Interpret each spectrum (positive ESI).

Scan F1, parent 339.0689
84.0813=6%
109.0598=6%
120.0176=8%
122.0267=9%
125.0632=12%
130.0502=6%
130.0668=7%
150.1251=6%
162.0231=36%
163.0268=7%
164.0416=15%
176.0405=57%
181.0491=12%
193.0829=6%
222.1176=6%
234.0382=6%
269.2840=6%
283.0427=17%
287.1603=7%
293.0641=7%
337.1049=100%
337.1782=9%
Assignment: Small ions: 130.0502 C5H8NO3+, 84.0813 C5H10N+. Elutes at 2.7 min.

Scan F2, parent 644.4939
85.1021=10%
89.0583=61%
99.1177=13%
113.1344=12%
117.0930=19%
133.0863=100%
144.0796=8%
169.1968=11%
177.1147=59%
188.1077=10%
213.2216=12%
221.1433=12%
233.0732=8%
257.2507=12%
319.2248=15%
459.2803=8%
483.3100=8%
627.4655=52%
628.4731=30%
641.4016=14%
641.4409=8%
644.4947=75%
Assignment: Tentative composition C32H70NO11+. Another ion of the same compound would help confirm this. Elutes at 5.8 min.

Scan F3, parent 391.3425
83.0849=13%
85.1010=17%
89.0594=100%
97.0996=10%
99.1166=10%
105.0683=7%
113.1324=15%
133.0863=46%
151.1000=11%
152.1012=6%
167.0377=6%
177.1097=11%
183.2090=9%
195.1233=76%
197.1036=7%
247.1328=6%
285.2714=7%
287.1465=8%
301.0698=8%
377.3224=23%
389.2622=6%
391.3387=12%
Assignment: Likely formula C22H46O5 ([M+H]+, ion C22H47O5+). (p = 0.80). Elutes at 6.4 min.
Possible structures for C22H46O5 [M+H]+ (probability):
  2-[2-[2-(2-tetradecoxyethoxy)ethoxy]ethoxy]ethanol, CCCCCCCCCCCCCCOCCOCCOCCOCCO 0.39
  2-[2-[2-(2-tetradecan-6-yloxyethoxy)ethoxy]ethoxy]ethanol, CCCCCCCCC(CCCCC)OCCOCCOCCOCCO 0.06
  2-[2-[2-(2-tetradecan-7-yloxyethoxy)ethoxy]ethoxy]ethanol, CCCCCCCC(CCCCCC)OCCOCCOCCOCCO 0.03
  other 0.52
Assigned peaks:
  391.3387 precursor
  195.1233 C8H19O5+
  113.1324 C8H17+
  99.1166 C7H15+
  85.1010 C6H13+
  83.0849 C6H11+

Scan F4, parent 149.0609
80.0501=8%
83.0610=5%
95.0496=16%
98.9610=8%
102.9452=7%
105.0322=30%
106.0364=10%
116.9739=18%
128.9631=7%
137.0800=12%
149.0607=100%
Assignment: Small ions: 95.0496 C6H7O+, 83.0610 C4H7N2+, 80.0501 C5H6N+. Elutes at 7.0 min.

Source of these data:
Organism: Homo sapiens
Acquired on: maXis
Preparation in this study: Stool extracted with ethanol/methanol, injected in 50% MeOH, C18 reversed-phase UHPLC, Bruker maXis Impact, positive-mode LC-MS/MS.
Run details: clinical group: rotavirus vaccine responder; extract: ethanol extraction; recent antibiotic use: <1 week; material: stool
Study: CMI - UVA Fecal Metabolomics 10.11.2018
Tags: CMI, GNPS, Fecal, Metabolomics
